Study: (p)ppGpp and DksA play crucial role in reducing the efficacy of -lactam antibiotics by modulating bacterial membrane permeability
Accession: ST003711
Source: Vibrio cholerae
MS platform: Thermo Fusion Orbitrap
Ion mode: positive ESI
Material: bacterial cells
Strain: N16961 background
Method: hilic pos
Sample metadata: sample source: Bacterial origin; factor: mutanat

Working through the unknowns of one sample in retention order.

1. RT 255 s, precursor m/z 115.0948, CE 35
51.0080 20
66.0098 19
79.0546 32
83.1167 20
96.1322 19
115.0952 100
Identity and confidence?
Ion formula C6H12NO+; adduct and structure open. What was isolated is the M+1 isotope of that ion. The spectrum may be mixed.

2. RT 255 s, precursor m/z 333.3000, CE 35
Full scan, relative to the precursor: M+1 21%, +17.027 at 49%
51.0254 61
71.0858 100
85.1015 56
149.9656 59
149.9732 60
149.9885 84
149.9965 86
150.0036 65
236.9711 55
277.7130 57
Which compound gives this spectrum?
Tentative composition C19H41O4+. Some main peaks are unassigned, so the spectrum may be mixed.

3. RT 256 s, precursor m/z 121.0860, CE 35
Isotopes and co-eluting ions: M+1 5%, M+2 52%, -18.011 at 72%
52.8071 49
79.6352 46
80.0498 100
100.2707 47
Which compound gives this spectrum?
Tentative composition C5H13O3+. A better scan would help confirm this. Some main peaks are unassigned, so the spectrum may be mixed.
